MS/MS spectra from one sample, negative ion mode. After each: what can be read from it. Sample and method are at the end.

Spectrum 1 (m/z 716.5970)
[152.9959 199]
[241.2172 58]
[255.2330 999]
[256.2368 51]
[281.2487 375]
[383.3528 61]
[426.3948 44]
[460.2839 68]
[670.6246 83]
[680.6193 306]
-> C42H83ClNO5-; most likely C42H83NO5 as [M+Cl]-. No structure assigned. Confidence 0.77. The spectrum may be mixed. Eluted at 431 s. CE 30.
Fragment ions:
- 152.9959 C4H6ClO4-
- 241.2172 C15H29O2-
- 255.2330 C16H31O2-
- 281.2487 C18H33O2-
- 383.3528 C24H47O3-
- 426.3948 C26H52NO3-
- 680.6193 C42H82NO5-

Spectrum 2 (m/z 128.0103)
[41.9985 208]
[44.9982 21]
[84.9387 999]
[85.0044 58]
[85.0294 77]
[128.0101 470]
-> Ion formula C3H2N3O3-; adduct and structure open. This scan alone may not settle the call. Eluted at 432 s. CE 30.

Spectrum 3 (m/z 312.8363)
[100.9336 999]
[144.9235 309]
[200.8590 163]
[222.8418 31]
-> Reads as inorganic or metal-containing ion. Confidence 0.80. Eluted at 428 s. CE 30.

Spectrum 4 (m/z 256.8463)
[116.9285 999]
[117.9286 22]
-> Reads as inorganic or metal-containing ion. This scan alone may not settle the call. Confidence 0.78. Eluted at 431 s. CE 30.

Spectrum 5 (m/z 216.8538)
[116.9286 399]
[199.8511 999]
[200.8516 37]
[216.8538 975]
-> Reads as inorganic or metal-containing ion. Confidence 0.80. Eluted at 429 s. CE 30.

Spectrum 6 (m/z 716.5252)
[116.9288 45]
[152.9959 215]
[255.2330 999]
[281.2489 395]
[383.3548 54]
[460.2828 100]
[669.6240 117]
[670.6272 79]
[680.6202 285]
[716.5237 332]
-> C39H75NO8P-; most likely C39H76NO8P as [M-H]-. No structure assigned. Class: Glycerophospholipids. Confidence 0.98. Eluted at 429 s. CE 30.
Fragment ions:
- 152.9959 C3H6O5P-
- 255.2330 C16H31O2-
- 281.2489 C18H33O2-
- 460.2828 C23H43NO6P-
- 716.5237 C39H75NO8P- precursor
Structure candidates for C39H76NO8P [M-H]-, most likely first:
- LNAPE 16:0/N-18:1, CCCCCCCCC=CCCCCCCCC(=O)NCCOP(=O)(O)OCC(O)COC(=O)CCCCCCCCCCCCCCC: 0.24
- CCCCCCC=CCCCCCCCCCC(=O)OCC(O)COP(=O)(O)OCCNC(=O)CCCCCCCCCCCCCCC: 0.03
- other: 0.73

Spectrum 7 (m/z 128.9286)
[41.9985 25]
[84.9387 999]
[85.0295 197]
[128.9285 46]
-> Reads as inorganic or metal-containing ion. Confidence 0.80. The spectrum may be mixed. Eluted at 427 s. CE 30.

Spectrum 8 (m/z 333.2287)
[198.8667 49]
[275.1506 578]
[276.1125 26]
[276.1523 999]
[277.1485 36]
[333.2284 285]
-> Best ion formula, uncertain: C17H33O6-. This ion alone may not settle the call. Much of the strong signal is not assigned to this ion. Eluted at 429 s. CE 30.

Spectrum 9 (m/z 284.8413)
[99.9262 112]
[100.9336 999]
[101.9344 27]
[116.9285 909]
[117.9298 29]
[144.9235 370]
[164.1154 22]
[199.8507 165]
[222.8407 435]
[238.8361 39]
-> Reads as inorganic or metal-containing ion. Confidence 0.80. Eluted at 432 s. CE 30.

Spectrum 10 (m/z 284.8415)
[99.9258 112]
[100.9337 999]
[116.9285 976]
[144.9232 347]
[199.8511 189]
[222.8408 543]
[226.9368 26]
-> Reads as inorganic or metal-containing ion. Confidence 0.80. Eluted at 428 s. CE 30.

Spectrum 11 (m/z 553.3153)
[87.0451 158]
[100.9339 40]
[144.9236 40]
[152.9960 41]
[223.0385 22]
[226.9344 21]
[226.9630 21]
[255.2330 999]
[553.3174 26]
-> Best ion formula, uncertain: C26H50O10P-. Eluted at 431 s. CE 30.
Fragment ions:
- 87.0451 C4H7O2-
- 152.9960 C3H6O5P-
- 255.2330 C16H31O2-
- 553.3174 C26H50O10P- precursor

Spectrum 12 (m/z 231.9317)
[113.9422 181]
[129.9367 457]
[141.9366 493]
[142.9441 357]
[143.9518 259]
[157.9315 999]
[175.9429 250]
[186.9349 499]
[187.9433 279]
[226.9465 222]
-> Reads as inorganic or metal-containing ion. Confidence 0.80. Eluted at 431 s. CE 30.

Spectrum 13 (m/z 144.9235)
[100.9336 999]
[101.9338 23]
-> Reads as inorganic or metal-containing ion. This scan alone may not settle the call. Confidence 0.78. Eluted at 428 s. CE 30.

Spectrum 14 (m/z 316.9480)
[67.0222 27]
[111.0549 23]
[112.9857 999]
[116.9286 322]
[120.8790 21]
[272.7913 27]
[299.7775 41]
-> Reads as inorganic or metal-containing ion. Confidence 0.80. Eluted at 431 s. CE 30.

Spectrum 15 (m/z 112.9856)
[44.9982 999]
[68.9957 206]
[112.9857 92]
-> Best ion formula, uncertain: C2F3O2-. Much of the strong signal is not assigned to this ion. Eluted at 432 s. CE 30.

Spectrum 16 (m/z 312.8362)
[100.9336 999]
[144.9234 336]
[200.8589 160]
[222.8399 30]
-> Reads as inorganic or metal-containing ion. Confidence 0.80. Eluted at 432 s. CE 30.

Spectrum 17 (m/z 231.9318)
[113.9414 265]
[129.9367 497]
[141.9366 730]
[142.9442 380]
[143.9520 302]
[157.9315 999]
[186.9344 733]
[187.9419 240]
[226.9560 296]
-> Reads as inorganic or metal-containing ion. Confidence 0.80. Eluted at 427 s. CE 30.

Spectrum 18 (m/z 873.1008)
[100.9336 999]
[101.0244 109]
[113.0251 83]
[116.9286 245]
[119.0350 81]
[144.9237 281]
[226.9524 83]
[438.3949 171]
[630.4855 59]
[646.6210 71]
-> Low-mass fragments fit 119.0350 C4H7O4-, 101.0244 C4H5O3-. Eluted at 431 s. CE 30.

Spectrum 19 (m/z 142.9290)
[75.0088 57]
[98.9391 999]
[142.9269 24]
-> Reads as inorganic or metal-containing ion. Confidence 0.80. Eluted at 430 s. CE 30.

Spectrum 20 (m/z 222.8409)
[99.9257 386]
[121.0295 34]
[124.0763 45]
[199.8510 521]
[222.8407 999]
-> Reads as inorganic or metal-containing ion. Confidence 0.65. Eluted at 429 s. CE 30.

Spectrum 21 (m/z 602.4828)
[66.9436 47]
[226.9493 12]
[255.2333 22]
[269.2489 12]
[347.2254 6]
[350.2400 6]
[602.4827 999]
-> Best ion formula, uncertain: C34H68NO5S-. Eluted at 433 s. CE 30.

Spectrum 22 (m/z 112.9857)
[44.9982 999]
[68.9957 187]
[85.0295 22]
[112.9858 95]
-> Best ion formula, uncertain: C2F3O2-. Much of the strong signal is not assigned to this ion. Eluted at 428 s. CE 30.

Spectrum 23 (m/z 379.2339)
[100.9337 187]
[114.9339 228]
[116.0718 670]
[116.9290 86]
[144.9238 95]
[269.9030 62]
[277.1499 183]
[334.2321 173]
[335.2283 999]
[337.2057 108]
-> Ion formula C18H35O8-; adduct and structure open. This scan alone may not settle the call. Much of the strong signal is not assigned to this ion. Eluted at 431 s. CE 30.

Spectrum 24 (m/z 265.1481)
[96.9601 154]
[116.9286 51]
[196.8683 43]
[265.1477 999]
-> C12H25O4S-; most likely C12H26O4S as [M-H]-. No structure assigned. Class: Organic sulfuric acids and derivatives. Confidence 0.84. Eluted at 432 s. CE 30.
Fragment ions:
- 96.9601 HO4S-
- 265.1477 C12H25O4S- precursor
Structure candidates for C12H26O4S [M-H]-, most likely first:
- Dodecyl sulfate, CCCCCCCCCCCCOS(=O)(=O)O: 0.30
- other: 0.70

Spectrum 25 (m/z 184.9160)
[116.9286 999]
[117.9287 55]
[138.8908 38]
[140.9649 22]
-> Reads as inorganic or metal-containing ion. Confidence 0.80. Eluted at 428 s. CE 30.

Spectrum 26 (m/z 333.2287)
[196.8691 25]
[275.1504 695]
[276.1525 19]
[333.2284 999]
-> Tentatively 2-(hydroxymethyl)-6-undecoxyoxane-3,4,5-triol, CCCCCCCCCCCOC1OC(CO)C(O)C(O)C1O or a related isomer (C17H34O6, [M-H]-). This ion alone may not settle the call. Confidence 0.52. Eluted at 429 s. CE 30.
Fragment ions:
- 275.1504 C13H23O6-
- 333.2284 C17H33O6- precursor

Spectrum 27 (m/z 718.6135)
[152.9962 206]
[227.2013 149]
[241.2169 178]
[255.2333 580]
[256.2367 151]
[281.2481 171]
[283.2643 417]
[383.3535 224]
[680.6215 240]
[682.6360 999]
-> C42H85ClNO5-; most likely C42H85NO5 as [M+Cl]-. No structure assigned. Confidence 0.83. Eluted at 430 s. CE 30.
Fragment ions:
- 152.9962 C4H6ClO4-
- 227.2013 C14H27O2-
- 241.2169 C15H29O2-
- 255.2333 C16H31O2-
- 281.2481 C18H33O2-
- 283.2643 C18H35O2-
- 383.3535 C24H47O3-
- 682.6360 C42H84NO5-

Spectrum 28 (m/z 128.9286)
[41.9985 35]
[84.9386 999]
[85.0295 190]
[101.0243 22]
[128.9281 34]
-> Reads as inorganic or metal-containing ion. Confidence 0.80. Eluted at 431 s. CE 30.

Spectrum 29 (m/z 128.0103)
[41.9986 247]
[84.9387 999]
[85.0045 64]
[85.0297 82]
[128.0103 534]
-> Ion formula C3H2N3O3-; adduct and structure open. Eluted at 427 s. CE 30.

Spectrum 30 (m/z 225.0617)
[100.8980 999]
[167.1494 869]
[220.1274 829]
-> Best ion formula, uncertain: C7H13O8-. Much of the strong signal is not assigned to this ion. Eluted at 429 s. CE 30.

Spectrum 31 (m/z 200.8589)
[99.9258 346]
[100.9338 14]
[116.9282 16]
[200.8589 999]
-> Reads as inorganic or metal-containing ion. Confidence 0.80. Eluted at 429 s. CE 30.

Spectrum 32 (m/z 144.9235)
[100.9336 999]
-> Reads as inorganic or metal-containing ion. This scan alone may not settle the call. Confidence 0.78. Eluted at 432 s. CE 30.

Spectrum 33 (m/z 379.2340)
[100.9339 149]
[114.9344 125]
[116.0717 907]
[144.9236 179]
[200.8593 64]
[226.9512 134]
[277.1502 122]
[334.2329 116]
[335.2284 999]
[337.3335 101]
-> Ion formula C18H35O8-; adduct and structure open. This scan alone may not settle the call. Much of the strong signal is not assigned to this ion. Eluted at 430 s. CE 30.

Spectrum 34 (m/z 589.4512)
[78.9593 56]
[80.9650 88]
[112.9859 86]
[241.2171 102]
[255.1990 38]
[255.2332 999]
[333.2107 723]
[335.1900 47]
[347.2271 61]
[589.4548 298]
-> Formula candidates: C33H65O6S- 0.20. Eluted at 433 s. CE 30.

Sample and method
Organism or sample type: Lacticaseibacillus casei
Instrument: Thermo Orbitrap Exploris 120
Dose: 1.5 mM
Treatment: hydrogen peroxide oxidative stress
Medium: MRS
Time: 2 hours
Genotype: evolved strain
Method: negative ion mode, reversed phase
Material: bacterial cells
Project: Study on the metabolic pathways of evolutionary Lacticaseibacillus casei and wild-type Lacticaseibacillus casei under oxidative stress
